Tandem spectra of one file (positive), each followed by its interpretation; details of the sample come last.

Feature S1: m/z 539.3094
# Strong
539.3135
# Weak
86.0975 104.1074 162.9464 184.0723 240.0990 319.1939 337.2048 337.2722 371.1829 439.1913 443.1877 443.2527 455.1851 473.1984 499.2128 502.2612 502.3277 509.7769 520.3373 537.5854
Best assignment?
Small ions: 104.1074 C5H14NO+, 86.0975 C5H12N+. Often a marker: 104.1074 (choline); isomers are possible. No formula scored well. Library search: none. Observed at 1.3 min.

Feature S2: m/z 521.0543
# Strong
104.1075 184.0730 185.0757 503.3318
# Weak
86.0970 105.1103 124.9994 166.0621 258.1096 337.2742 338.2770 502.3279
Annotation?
Small ions: 104.1075 C5H14NO+, 86.0970 C5H12N+. Often a marker: 104.1075 (choline); isomers are possible. No formula scored well. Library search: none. Observed at 1.4 min.

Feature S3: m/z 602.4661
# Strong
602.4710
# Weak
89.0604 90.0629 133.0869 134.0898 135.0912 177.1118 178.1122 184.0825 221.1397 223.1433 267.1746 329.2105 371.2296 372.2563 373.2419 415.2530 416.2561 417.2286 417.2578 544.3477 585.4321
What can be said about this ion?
Small ions: 135.0912 C8H11N2+, 89.0604 C4H9O2+. No formula scored well. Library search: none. Observed at 1.6 min.

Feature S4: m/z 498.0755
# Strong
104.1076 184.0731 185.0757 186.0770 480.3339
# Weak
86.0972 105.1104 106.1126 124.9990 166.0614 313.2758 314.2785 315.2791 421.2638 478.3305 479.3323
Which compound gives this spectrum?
Small ions: 104.1076 C5H14NO+, 86.0972 C5H12N+. Often a marker: 104.1076 (choline); isomers are possible. No formula scored well. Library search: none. Observed at 1.6 min.

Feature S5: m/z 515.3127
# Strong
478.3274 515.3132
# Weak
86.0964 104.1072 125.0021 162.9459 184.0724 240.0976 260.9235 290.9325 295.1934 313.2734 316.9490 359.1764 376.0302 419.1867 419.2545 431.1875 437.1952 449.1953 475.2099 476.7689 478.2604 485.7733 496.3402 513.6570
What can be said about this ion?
Small ions: 104.1072 C5H14NO+, 86.0964 C5H12N+. Often a marker: 104.1072 (choline); isomers are possible. No formula scored well. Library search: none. Observed at 1.6 min.

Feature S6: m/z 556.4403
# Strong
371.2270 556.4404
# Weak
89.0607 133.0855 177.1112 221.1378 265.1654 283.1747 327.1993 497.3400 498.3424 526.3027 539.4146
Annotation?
[M+NH4]+ of C28H58O9; probably Octaethylene glycol monododecyl ether, CCCCCCCCCCCCOCCOCCOCCOCCOCCOCCOCCOCCO or a near isomer. Class: Organooxygen compounds. Observed at 1.6 min.
Possible structures for C28H58O9 [M+NH4]+ (probability): Octaethylene glycol monododecyl ether, CCCCCCCCCCCCOCCOCCOCCOCCOCCOCCOCCOCCO, p=0.71 | something else, p=0.29
Annotated peaks: 556.4404 C28H62NO9+ precursor | 539.4146 C28H59O9+ (NH3 lost) | 371.2270 C16H35O9+ (C12H27N lost) | 327.1993 C14H31O8+ | 221.1378 C10H21O5+ | 177.1112 C8H17O4+ | 133.0855 C6H13O3+ | 89.0607 C4H9O2+

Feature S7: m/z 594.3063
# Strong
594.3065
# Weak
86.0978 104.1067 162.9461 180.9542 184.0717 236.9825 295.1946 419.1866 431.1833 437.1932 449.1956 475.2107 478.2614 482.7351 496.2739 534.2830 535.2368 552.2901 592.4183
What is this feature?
Small ions: 104.1067 C5H14NO+. Often a marker: 104.1067 (choline); isomers are possible. Candidate ion formulas, none certain: C29H49NNaO8S+ (80% of fragment height). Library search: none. Observed at 1.6 min.

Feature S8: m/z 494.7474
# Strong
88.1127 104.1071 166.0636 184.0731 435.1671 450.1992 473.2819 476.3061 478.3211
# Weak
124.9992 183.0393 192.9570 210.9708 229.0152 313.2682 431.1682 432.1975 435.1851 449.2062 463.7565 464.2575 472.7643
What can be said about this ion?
Small ions: 104.1071 C5H14NO+, 88.1127 C5H14N+. Often a marker: 104.1071 (choline); isomers are possible. No formula scored well. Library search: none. Observed at 1.7 min.

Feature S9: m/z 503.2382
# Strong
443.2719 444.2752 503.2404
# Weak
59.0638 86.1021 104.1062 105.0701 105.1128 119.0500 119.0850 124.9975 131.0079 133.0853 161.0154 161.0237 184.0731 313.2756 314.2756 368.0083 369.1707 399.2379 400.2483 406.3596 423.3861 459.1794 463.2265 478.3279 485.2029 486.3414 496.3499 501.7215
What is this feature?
Small ions: 119.0850 C9H11+, 105.1128 C3H13N4+, 105.0701 C8H9+, 104.1062 C5H14NO+. No formula scored well. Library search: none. Observed at 1.8 min.

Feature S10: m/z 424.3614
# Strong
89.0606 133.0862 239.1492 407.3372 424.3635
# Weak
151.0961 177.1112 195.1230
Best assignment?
[M+NH4]+ of C22H46O6; probably Laureth-5, CCCCCCCCCCCCOCCOCCOCCOCCOCCO or a near isomer. Class: Organooxygen compounds. Observed at 1.8 min.
Possible structures for C22H46O6 [M+NH4]+ (probability): Laureth-5, CCCCCCCCCCCCOCCOCCOCCOCCOCCO, p=0.78 | CCCCCCCCCCC(C)OCCOCCOCCOCCOCCO, p=0.04 | something else, p=0.18
Annotated peaks: 424.3635 C22H50NO6+ precursor | 407.3372 C22H47O6+ (NH3 lost) | 239.1492 C10H23O6+ (C12H27N lost)

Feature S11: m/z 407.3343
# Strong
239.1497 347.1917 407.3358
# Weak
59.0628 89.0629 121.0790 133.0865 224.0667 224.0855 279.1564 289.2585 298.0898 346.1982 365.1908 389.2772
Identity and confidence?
Best ion formula, uncertain: C22H47O6+. A better scan would help confirm this. Much of the strong signal is not assigned to this ion. Observed at 1.8 min.

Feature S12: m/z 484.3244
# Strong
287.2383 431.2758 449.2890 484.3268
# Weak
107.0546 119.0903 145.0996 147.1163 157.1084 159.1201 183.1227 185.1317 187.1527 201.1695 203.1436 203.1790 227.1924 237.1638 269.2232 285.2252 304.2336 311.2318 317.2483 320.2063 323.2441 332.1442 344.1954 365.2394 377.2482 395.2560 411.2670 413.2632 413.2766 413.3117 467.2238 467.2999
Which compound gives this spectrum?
Best ion formula, uncertain: C26H46NO7+. Observed at 1.8 min.

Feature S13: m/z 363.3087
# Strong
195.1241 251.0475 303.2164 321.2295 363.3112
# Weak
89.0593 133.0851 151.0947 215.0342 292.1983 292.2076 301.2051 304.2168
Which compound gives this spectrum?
Best ion formula, uncertain: C20H43O5+. A better scan would help confirm this. Much of the strong signal is not assigned to this ion. Observed at 1.9 min.

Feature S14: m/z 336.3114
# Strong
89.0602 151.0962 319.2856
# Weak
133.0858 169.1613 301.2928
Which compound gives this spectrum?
[M+NH4]+ of C18H38O4; probably Triethylene Glycol Monododecyl Ether, CCCCCCCCCCCCOCCOCCOCCO or a near isomer. Class: Organooxygen compounds. Observed at 1.9 min.
Possible structures for C18H38O4 [M+NH4]+ (probability): Triethylene Glycol Monododecyl Ether, CCCCCCCCCCCCOCCOCCOCCO, p=0.70 | 2-[2-[2-(10-methylundecoxy)ethoxy]ethoxy]ethanol, CC(C)CCCCCCCCCOCCOCCOCCO, p=0.06 | 2-[2-[2-(3-methylundecoxy)ethoxy]ethoxy]ethanol, CCCCCCCCC(C)CCOCCOCCOCCO, p=0.05 | 2-[2-[2-(9-methylundecoxy)ethoxy]ethoxy]ethanol, CCC(C)CCCCCCCCOCCOCCOCCO, p=0.04 | 2-[2-[2-(5-methylundecoxy)ethoxy]ethoxy]ethanol, CCCCCCC(C)CCCCOCCOCCOCCO, p=0.03 | something else, p=0.12
Annotated peaks: 319.2856 C18H39O4+ (NH3 lost) | 151.0962 C6H15O4+ (C12H27N lost)

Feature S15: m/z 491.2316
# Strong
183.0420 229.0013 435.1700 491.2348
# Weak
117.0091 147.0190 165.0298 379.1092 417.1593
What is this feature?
Best ion formula, uncertain: C23H41O7P2+. Class: Benzene and substituted derivatives. Observed at 1.9 min.
Annotated peaks: 491.2348 C23H41O7P2+ precursor | 435.1700 C19H33O7P2+ (C4H8 lost) | 379.1092 C15H25O7P2+ (C8H16 lost) | 229.0013 C5H11O6P2+

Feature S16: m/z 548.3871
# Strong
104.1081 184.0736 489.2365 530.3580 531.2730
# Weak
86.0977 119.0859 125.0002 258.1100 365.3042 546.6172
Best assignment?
Small ions: 119.0859 C9H11+, 104.1081 C5H14NO+. Often a marker: 104.1081 (choline); isomers are possible. No formula scored well. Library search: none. Observed at 2.0 min.

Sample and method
Source: Rattus norvegicus
Sample: material: plasma; method: reversed phase LC-QTOF; time: 52 weeks of diet; treatment: caloric restriction 40%; genotype: low capacity runner; feeding state: Fed
Dataset: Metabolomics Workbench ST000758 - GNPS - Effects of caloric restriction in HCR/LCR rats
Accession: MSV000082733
